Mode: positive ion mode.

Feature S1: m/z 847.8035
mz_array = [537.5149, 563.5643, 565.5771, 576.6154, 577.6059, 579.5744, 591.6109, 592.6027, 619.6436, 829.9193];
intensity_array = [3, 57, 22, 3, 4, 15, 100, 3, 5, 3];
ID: Tentative composition C55H107O5+. A better scan would help confirm this. tR 4360 s.

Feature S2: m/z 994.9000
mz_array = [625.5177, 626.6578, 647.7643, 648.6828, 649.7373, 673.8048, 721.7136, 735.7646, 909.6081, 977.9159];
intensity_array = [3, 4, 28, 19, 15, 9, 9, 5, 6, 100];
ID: Tentative composition C65H118NO5+. What was isolated is the M+2 isotope of that ion. tR 4366 s.

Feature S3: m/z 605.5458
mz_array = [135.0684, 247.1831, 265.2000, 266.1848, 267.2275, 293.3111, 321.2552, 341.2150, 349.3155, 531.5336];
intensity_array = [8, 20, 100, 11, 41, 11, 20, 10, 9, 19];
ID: Composition C39H73O4+; not identified further. A better scan would help confirm this. tR 4368 s.

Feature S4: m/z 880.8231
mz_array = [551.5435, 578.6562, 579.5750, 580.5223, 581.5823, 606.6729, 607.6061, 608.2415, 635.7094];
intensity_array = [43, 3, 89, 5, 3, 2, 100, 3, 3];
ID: Tentative composition C55H110NO6+. tR 4370 s.

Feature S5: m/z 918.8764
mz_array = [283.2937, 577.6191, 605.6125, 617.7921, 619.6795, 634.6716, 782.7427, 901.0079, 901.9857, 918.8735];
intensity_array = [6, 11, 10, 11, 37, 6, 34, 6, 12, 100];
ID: Tentative composition C59H116NO5+. A better scan would help confirm this. tR 4383 s.

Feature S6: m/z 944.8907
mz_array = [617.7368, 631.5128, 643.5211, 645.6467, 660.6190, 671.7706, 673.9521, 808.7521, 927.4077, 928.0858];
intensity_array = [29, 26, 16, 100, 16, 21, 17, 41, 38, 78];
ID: Tentative composition C61H118NO5+. A better scan would help confirm this. tR 4384 s.

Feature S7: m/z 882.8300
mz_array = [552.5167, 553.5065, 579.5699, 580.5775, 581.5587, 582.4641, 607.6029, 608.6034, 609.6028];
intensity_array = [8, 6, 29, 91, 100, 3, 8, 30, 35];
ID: Tentative composition C55H110NO6+. What was isolated is the M+2 isotope of that ion. tR 4388 s.

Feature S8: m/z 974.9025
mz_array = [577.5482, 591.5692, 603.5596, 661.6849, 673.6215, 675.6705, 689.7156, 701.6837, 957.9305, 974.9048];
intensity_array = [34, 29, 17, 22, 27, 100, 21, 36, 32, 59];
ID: Tentative composition C62H120NO6+. tR 4389 s.

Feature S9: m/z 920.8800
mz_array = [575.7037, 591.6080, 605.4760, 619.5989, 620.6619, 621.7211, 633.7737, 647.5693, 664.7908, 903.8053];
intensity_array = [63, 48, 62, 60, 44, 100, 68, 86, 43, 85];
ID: Tentative composition C59H116NO5+. What was isolated is the M+2 isotope of that ion. tR 4394 s.

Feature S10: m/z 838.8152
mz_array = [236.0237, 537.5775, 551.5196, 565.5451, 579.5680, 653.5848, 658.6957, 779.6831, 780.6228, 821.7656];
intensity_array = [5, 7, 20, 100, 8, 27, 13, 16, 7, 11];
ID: Composition C53H108NO5+; not identified further. A better scan would help confirm this. tR 4396 s.

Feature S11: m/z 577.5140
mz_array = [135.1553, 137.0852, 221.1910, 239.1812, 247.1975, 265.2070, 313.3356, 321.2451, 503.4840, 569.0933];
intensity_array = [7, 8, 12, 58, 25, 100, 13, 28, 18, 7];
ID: Composition C37H69O4+; not identified further. A better scan would help confirm this. tR 4397 s.

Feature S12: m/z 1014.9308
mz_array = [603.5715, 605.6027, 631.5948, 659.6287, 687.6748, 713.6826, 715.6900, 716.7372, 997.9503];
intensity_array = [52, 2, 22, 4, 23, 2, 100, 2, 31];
ann = ["", "", "C42H79O3+", "", "", "", "C48H91O3+", "", ""]
ID: Tentative composition C65H124NO6+. tR 4398 s.

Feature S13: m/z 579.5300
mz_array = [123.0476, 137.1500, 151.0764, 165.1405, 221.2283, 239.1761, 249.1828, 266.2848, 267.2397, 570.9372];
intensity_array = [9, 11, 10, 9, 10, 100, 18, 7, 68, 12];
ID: Composition C37H71O4+; not identified further. A better scan would help confirm this. tR 4400 s.

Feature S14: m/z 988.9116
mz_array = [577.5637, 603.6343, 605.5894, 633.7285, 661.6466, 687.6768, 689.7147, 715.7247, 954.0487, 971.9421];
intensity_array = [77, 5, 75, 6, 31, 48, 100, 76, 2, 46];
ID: Tentative composition C63H120NO6+. What was isolated is the M+2 isotope of that ion. tR 4402 s.

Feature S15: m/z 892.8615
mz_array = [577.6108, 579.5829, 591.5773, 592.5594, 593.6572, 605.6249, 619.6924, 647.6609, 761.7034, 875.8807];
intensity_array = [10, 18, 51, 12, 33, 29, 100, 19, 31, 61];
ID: Tentative composition C57H114NO5+. tR 4405 s.

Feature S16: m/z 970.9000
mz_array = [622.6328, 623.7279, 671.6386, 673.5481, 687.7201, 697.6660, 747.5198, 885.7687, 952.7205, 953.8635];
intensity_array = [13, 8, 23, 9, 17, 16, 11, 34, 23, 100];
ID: Tentative composition C63H118NO5+. What was isolated is the M+2 isotope of that ion. tR 4407 s.

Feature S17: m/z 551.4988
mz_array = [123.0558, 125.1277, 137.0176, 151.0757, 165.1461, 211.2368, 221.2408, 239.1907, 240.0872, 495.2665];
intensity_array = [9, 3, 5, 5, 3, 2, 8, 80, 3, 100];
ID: Composition C35H67O4+; not identified further. A better scan would help confirm this. tR 4410 s.

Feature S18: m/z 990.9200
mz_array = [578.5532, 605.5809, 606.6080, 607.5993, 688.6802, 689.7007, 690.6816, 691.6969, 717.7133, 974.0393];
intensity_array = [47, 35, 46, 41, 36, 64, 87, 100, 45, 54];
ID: Tentative composition C63H122NO6+. What was isolated is the M+2 isotope of that ion. tR 4414 s.

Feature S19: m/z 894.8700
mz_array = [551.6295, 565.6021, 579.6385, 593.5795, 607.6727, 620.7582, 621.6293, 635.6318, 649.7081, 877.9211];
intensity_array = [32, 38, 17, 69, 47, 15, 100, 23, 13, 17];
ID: Tentative composition C57H114NO5+. What was isolated is the M+2 isotope of that ion. tR 4416 s.

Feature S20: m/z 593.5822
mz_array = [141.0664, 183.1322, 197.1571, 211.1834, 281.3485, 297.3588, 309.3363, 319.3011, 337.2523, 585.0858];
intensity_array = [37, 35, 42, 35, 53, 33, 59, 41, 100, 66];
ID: Tentative composition C39H77O3+. A better scan would help confirm this. Much of the strong signal is not assigned to this ion. tR 4421 s.

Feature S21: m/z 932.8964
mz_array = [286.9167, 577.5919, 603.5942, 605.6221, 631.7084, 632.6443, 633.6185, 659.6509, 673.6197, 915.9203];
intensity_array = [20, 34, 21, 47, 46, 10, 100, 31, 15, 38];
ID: Tentative composition C60H118NO5+. A better scan would help confirm this. tR 4424 s.

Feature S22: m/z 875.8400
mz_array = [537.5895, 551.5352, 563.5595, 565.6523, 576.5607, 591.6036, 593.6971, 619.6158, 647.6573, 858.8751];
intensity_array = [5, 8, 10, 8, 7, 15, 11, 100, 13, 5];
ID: Tentative composition C57H111O5+. A better scan would help confirm this. Much of the strong signal is not assigned to this ion. tR 4426 s.

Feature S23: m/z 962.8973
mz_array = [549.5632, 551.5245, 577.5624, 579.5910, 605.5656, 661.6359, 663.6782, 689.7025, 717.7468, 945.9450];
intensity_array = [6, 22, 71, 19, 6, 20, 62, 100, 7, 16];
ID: Tentative composition C61H120NO6+. A better scan would help confirm this. tR 4431 s.

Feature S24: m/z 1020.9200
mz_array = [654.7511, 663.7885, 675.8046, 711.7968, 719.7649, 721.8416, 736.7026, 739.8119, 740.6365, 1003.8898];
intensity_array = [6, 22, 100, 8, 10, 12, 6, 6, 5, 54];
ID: Tentative composition C67H122NO5+. This ion alone may not settle the call. tR 4432 s.

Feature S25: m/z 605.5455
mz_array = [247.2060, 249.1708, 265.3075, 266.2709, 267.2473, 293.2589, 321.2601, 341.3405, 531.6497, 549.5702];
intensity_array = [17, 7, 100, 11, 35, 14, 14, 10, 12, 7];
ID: Composition C39H73O4+; not identified further. A better scan would help confirm this. tR 4434 s.

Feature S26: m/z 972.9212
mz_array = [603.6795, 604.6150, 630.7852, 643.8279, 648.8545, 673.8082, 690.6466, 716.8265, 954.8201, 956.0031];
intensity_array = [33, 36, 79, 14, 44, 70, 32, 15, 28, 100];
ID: Tentative composition C63H122NO5+. A better scan would help confirm this. tR 4440 s.

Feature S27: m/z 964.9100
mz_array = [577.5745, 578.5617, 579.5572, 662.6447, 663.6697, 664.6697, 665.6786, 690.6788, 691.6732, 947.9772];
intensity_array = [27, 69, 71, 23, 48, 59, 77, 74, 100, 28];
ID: Tentative composition C61H120NO6+. What was isolated is the M+2 isotope of that ion. tR 4443 s.

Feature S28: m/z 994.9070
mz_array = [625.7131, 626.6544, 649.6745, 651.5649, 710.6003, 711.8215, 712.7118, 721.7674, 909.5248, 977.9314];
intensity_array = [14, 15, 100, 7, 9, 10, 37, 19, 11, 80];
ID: Tentative composition C63H121NNaO5+. This ion alone may not settle the call. tR 4445 s.

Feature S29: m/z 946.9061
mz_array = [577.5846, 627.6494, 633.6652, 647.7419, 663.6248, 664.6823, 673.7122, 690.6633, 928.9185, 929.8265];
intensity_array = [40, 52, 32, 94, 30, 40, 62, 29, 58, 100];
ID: Tentative composition C61H120NO5+. A better scan would help confirm this. tR 4448 s.

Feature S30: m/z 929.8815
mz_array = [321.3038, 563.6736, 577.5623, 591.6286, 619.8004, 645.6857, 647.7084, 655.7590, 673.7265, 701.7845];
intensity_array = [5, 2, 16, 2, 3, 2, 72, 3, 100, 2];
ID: Tentative composition C61H117O5+. A better scan would help confirm this. tR 4454 s.

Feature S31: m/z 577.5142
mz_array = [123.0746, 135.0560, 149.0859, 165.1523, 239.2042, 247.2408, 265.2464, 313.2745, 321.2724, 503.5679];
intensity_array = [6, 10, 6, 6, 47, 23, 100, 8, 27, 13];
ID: Tentative composition C37H69O4+. tR 4461 s.

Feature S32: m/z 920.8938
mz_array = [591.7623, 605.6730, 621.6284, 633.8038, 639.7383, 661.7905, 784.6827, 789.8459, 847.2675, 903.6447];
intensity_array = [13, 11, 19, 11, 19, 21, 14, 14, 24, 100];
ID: Tentative composition C59H118NO5+. A better scan would help confirm this. tR 4472 s.

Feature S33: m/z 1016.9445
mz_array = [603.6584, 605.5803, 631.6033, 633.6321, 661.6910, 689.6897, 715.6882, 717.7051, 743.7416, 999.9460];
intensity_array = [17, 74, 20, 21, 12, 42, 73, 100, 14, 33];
ann = ["", "C40H77O3+", "", "", "", "", "C48H91O3+", "C48H93O3+", "", "C65H125NO5+•"]
ID: Composition C65H126NO6+; not identified further. A better scan would help confirm this. (p = 0.93). tR 4473 s.

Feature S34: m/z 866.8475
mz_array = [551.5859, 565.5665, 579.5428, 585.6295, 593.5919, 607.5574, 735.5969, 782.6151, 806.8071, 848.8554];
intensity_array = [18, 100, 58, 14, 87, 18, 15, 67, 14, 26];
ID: Tentative composition C55H112NO5+. tR 4475 s.

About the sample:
Organism or sample type: Homo sapiens
MS platform: LTQ Orbitrap Velos
Preparation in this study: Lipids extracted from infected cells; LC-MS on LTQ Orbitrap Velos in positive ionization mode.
Treatment: icSARS-CoV delta ORF6 mutant infection
Strain: 2B4
Dose: MOI 5
Time: 48 h post-infection
Material: cells
Method: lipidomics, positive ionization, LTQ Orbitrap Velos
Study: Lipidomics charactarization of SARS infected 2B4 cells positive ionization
